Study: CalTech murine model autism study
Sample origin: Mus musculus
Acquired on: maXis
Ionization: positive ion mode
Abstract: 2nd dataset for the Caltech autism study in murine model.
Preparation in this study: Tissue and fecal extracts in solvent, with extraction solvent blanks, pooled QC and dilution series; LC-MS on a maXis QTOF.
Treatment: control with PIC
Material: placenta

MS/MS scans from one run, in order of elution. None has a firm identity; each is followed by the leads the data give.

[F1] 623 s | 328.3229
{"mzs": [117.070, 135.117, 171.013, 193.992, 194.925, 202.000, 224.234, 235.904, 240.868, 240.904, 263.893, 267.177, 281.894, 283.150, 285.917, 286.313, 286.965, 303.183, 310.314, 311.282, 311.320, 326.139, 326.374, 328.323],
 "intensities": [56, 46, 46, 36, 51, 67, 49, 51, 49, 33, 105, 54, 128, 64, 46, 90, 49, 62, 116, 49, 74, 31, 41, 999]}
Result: Tentative composition C20H42NO2+. This scan alone may not settle the call.

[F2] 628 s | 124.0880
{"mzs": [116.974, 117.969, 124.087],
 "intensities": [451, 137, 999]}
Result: Tentative composition C6H10N3+. This scan alone may not settle the call.

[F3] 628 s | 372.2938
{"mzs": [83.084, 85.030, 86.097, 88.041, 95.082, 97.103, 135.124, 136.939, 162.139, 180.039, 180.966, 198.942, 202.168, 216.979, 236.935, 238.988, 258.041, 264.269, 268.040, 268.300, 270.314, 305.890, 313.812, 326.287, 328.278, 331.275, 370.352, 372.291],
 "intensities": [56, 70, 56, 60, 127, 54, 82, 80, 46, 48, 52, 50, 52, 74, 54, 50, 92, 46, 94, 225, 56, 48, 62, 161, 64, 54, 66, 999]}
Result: Fragments with one fitting formula: 86.097 C5H12N+. Possible markers: 86.097 (leucine or isoleucine immonium).

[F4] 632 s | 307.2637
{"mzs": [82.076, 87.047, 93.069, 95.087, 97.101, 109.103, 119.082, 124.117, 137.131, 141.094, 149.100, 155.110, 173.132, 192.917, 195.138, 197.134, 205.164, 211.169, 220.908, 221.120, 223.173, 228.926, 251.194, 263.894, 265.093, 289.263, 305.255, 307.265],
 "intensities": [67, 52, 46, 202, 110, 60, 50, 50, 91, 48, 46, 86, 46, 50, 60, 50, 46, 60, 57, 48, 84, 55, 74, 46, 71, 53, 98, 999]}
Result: Composition C20H35O2+; not identified further.

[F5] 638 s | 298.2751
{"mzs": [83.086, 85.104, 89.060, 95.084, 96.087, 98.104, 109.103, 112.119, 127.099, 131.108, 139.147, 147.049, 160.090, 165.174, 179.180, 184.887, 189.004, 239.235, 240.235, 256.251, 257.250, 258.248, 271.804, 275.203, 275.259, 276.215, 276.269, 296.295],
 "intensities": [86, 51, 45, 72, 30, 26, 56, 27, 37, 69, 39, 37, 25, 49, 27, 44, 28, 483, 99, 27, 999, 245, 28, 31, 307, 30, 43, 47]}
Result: Fragments with one fitting formula: 131.108 C7H15O2+, 83.086 C6H11+.

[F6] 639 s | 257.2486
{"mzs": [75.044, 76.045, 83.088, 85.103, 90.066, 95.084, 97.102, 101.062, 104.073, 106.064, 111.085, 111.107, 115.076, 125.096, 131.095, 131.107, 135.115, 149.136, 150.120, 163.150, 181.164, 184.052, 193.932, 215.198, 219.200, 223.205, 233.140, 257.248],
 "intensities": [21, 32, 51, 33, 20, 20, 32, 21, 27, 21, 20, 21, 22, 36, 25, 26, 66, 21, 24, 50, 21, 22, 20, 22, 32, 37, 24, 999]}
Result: Tentative composition C16H33O2+.

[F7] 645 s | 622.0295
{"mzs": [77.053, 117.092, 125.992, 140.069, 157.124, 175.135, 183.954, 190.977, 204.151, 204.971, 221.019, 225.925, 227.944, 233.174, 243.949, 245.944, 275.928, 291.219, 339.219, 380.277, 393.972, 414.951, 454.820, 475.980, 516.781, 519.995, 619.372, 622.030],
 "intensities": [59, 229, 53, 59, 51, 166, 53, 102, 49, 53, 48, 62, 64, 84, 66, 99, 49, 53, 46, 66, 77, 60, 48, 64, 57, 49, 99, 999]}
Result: Fragments with one fitting formula: 157.124 C9H17O2+, 117.092 C6H13O2+.

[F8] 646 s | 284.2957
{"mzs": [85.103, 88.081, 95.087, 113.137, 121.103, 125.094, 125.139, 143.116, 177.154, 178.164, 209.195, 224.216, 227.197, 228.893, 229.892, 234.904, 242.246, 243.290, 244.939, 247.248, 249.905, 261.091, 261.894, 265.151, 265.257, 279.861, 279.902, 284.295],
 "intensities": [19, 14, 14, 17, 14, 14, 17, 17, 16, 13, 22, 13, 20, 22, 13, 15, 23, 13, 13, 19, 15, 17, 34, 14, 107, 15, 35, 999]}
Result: Tentative composition C18H38NO+.

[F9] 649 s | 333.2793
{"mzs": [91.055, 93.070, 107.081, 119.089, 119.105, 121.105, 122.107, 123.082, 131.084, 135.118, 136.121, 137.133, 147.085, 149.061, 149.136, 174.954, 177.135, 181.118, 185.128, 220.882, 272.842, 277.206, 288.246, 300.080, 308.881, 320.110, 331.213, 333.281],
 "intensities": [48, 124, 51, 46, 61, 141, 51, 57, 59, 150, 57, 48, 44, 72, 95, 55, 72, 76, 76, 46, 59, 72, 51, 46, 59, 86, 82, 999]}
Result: Composition C22H37O2+; not identified further.

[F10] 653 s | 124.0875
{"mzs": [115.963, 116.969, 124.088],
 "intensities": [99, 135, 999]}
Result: Tentative composition C6H10N3+. This scan alone may not settle the call.

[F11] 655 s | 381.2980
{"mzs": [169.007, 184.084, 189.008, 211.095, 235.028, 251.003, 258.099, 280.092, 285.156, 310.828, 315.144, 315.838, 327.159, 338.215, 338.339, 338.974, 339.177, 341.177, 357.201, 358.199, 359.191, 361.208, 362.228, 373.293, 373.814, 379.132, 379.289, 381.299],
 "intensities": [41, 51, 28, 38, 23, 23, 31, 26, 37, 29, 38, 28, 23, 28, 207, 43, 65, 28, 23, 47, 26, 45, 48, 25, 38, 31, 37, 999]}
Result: Composition C21H42NaO4+; not identified further. Another ion of the same compound would help confirm this.

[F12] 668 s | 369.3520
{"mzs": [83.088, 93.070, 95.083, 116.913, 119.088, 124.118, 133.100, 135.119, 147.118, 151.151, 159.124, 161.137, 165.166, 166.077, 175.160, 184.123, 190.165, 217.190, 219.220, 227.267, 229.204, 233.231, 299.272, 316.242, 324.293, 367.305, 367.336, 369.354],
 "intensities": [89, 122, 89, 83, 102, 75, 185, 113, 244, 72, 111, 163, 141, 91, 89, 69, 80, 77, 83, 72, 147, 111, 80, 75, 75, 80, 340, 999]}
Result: Composition C27H45+; not identified further. This scan alone may not settle the call.

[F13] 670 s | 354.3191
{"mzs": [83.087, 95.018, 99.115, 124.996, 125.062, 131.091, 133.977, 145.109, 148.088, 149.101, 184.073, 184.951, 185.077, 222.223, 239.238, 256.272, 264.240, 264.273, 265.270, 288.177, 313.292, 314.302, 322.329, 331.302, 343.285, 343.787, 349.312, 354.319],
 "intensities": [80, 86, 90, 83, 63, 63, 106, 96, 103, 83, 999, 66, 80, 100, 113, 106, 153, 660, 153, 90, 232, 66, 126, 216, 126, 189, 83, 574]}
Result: Fragments with one fitting formula: 145.109 C5H13N4O+, 83.087 C6H11+.

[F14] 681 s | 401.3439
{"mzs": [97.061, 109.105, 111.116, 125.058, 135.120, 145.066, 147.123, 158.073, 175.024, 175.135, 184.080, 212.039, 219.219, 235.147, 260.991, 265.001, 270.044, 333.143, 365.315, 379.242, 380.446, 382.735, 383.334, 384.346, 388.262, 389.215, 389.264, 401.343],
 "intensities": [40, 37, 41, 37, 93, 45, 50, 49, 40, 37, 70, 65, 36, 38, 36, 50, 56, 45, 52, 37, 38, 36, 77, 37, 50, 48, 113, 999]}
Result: Composition C27H45O2+; not identified further. This scan alone may not settle the call.

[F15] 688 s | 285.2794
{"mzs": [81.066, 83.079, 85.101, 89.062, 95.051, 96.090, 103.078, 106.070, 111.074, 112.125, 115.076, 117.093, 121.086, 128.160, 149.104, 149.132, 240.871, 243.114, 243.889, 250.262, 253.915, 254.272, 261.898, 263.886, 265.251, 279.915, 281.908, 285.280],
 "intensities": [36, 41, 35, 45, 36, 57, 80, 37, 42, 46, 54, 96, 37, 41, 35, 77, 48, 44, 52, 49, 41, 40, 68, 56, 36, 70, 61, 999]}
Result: Tentative composition C18H37O2+.

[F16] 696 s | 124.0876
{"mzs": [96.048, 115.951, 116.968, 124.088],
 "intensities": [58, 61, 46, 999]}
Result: Tentative composition C6H10N3+. This scan alone may not settle the call.

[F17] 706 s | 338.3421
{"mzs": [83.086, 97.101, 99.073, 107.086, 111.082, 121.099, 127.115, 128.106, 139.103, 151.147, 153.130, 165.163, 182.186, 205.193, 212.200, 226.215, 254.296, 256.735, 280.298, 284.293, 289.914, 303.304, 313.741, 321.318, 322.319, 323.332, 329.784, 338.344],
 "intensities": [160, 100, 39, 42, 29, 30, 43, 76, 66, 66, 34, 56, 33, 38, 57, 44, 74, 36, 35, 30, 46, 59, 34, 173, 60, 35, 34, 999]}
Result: Composition C22H44NO+; not identified further.

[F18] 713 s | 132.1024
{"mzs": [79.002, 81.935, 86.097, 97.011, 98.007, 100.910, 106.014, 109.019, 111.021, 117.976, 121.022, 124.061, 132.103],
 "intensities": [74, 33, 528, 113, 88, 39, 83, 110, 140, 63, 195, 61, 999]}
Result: Likely formula C6H13NO2 ([M+H]+, ion C6H14NO2+).

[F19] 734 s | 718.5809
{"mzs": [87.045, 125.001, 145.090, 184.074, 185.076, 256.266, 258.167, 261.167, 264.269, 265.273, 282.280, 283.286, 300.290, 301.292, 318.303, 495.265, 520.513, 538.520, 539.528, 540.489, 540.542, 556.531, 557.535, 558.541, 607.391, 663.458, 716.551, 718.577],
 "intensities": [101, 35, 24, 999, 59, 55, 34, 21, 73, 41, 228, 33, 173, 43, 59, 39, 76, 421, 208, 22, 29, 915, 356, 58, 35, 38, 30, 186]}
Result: Mass differences fit C6H10O5 to 556.531, C6H12O6 to 538.520. Fragments with one fitting formula: 87.045 C4H7O2+.
